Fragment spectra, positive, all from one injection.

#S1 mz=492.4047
46.066 999
71.085 51 C5H11+
74.096 143
111.116 74 C8H15+
149.021 154
165.125 57
195.939 61
427.819 81
428.829 72
429.374 53 C29H49O2+ (CH5NO2 lost)
-> Ion formula probably C30H54NO4+. Eluted at 775 s.

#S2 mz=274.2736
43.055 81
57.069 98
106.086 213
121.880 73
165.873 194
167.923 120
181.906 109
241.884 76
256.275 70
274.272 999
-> Ion formula probably C16H36NO2+. Eluted at 926 s.

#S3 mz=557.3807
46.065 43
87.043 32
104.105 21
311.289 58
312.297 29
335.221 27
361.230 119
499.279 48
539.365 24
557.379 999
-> Low-mass fragments fit 87.043 C4H7O2+, 46.065 C2H8N+. Formula: undetermined. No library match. Eluted at 697 s.

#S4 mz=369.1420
57.069 91 C4H9+
83.085 117 C6H11+
90.978 104
95.086 134 C7H11+
97.101 130 C7H13+
121.102 151 C9H13+
147.118 114
149.131 97
337.113 999 C18H26BrO+ (CH4O lost)
338.116 101
-> C19H30BrO2+; most likely C19H29BrO2 as [M+H]+. No structure assigned. Eluted at 744 s.
Structure candidates for C19H29BrO2 [M+H]+, most likely first: methyl (5E,17E)-18-bromooctadeca-5,17-dien-15-ynoate, COC(=O)CCCC=CCCCCCCCCC#CC=CBr, p=38% | none of these, p=62%

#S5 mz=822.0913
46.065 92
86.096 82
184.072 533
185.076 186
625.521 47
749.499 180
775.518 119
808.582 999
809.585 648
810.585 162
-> Low-mass fragments fit 86.096 C5H12N+, 46.065 C2H8N+. Formula: undetermined. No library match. Eluted at 887 s.

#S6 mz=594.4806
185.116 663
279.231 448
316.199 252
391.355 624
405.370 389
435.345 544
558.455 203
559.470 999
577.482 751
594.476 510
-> Formula: undetermined. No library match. Eluted at 726 s.

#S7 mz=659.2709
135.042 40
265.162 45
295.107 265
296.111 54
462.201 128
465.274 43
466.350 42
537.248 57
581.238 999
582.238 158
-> Tentative formulas, best first: C35H39N4O9+, score 0.21. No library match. Eluted at 630 s.

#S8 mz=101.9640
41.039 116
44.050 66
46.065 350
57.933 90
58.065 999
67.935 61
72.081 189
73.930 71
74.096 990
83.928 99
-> Formula: undetermined. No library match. Eluted at 916 s.

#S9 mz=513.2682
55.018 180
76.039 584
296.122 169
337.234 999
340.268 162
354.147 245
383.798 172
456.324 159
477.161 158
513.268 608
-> Mass differences fit C6H8O6 to 337.234. Low-mass fragments fit 76.039 C2H6NO2+, 55.018 C3H3O+. Formula: undetermined. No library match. Eluted at 581 s.

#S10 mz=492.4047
71.085 537 C5H11+
95.084 477 C7H11+
100.111 438 C6H14N+
102.127 921 C6H16N+
224.968 724
250.948 491
251.199 953 C16H27O2+
268.959 999
317.246 516 C21H33O2+ (C9H21NO2 lost)
475.383 709
-> Ion formula probably C30H54NO4+. Eluted at 727 s.

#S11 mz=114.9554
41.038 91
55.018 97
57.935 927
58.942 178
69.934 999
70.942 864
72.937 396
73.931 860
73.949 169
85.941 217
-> Reads as inorganic or metal-containing ion. Eluted at 552 s.

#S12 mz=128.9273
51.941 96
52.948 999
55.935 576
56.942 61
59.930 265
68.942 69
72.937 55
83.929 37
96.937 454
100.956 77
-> Reads as inorganic or metal-containing ion. Eluted at 898 s.

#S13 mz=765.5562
146.981 66
184.073 267 C5H15NO4P+
625.518 999
666.478 44
707.460 124
725.554 332
726.561 161
745.473 67
751.572 56
765.557 206 C43H78N2O7P+ (precursor)
-> Probably SM 38:6;O3, C43H77N2O7P, as [M+H]+. Eluted at 815 s.

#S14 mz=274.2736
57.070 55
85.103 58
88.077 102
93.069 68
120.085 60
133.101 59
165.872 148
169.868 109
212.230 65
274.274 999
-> Ion formula probably C16H36NO2+. Eluted at 576 s.

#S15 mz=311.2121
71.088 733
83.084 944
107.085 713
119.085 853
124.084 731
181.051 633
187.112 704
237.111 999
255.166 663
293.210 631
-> Low-mass fragments fit 83.084 C6H11+. Formula: undetermined. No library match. Eluted at 568 s.

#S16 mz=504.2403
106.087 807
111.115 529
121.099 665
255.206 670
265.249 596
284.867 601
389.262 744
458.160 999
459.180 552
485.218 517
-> Mass differences fit C2H7N to 459.180. Low-mass fragments fit 106.087 C4H12NO2+. Formula: undetermined. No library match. Eluted at 626 s.

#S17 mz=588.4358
95.085 45 C7H11+
104.107 519 C5H14NO+
105.111 65
307.024 58
487.219 64
516.288 58
529.235 38
529.359 603 C27H55NaO6P+ (C3H9N lost)
530.367 33
588.435 999 C30H64NNaO6P+ (precursor)
-> Probably LPC O-22:0, C30H64NO6P, as [M+Na]+. Eluted at 782 s.

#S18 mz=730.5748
104.106 34
107.083 42
184.072 999 C5H15NO4P+
184.123 31
184.927 23
375.930 22
630.939 37
730.572 310 C41H81NO7P+ (precursor)
-> Ion formula probably C41H81NO7P+. This scan alone may not settle the call. Eluted at 838 s.

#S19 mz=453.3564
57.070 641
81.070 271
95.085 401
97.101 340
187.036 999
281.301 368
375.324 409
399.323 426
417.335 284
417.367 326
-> Mass differences fit 2 H2O to 417.335, 3 H2O to 399.323. Low-mass fragments fit 97.101 C7H13+, 81.070 C6H9+, 57.070 C4H9+. Formula: undetermined. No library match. Eluted at 695 s.

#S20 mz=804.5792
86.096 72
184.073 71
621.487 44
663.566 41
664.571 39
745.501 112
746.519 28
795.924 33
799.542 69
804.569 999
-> Mass differences fit C3H9N to 745.501. Low-mass fragments fit 86.096 C5H12N+. Formula: undetermined. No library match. Eluted at 881 s.

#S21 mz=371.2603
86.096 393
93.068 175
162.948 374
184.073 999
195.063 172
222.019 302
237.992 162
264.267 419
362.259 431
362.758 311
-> Low-mass fragments fit 86.096 C5H12N+. Formula: undetermined. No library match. Eluted at 809 s.

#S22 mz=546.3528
86.096 92 C5H12N+
100.108 73
104.106 999 C5H14NO+
128.082 61
184.072 88
344.110 55
487.279 811 C23H45NaO7P+ (C3H9N lost)
487.404 63
514.609 77
546.354 714 C26H54NNaO7P+ (precursor)
-> Probably LPC 18:0, C26H54NO7P, as [M+Na]+. Eluted at 762 s.

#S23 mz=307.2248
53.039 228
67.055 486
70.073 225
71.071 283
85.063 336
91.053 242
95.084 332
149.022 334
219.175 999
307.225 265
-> Low-mass fragments fit 67.055 C5H7+, 53.039 C4H5+. Formula: undetermined. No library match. Eluted at 652 s.

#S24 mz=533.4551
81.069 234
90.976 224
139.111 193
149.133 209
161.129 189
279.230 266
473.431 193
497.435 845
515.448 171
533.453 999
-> Ion formula probably C34H61O4+. Eluted at 748 s.

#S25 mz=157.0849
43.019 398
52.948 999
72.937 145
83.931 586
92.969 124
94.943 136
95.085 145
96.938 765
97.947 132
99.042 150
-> Reads as inorganic or metal-containing ion. Eluted at 550 s.

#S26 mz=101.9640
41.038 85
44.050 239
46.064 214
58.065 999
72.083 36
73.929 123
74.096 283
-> Formula: undetermined. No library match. Eluted at 810 s.

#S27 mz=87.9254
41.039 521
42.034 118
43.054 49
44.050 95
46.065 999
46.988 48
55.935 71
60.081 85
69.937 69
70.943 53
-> Formula: undetermined. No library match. Eluted at 597 s.

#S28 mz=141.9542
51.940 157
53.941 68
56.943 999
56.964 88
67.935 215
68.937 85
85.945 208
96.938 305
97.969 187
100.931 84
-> Reads as inorganic or metal-containing ion. Eluted at 622 s.

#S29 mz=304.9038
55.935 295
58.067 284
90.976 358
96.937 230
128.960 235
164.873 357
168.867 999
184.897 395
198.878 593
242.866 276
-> Reads as inorganic or metal-containing ion. Eluted at 916 s.

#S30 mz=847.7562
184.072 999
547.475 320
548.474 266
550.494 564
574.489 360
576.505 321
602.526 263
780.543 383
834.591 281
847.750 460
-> Formula: undetermined. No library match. Eluted at 910 s.

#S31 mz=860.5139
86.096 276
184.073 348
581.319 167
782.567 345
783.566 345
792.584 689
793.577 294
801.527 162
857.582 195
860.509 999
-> Low-mass fragments fit 86.096 C5H12N+. Formula: undetermined. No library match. Eluted at 863 s.

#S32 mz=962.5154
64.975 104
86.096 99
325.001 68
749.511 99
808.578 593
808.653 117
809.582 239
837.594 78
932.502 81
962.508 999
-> Mass differences fit CH2O to 932.502. Low-mass fragments fit 86.096 C5H12N+. Possible markers: 86.096 (leucine or isoleucine immonium). Formula: undetermined. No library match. Eluted at 884 s.

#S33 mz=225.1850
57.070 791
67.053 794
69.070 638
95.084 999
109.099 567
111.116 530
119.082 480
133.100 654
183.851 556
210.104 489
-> Composition C14H25O2+; not identified further. Some main peaks are unassigned, so the spectrum may be mixed. Eluted at 563 s.

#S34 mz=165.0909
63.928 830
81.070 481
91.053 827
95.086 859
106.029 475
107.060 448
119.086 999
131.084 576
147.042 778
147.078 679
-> Composition C10H13O2+; not identified further. Eluted at 596 s.

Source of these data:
Source: Homo sapiens
Mass spectrometer: 6545 Q-TOF LC/MS
Dose: 5 uL injection
Method: reversed-phase LC
Title: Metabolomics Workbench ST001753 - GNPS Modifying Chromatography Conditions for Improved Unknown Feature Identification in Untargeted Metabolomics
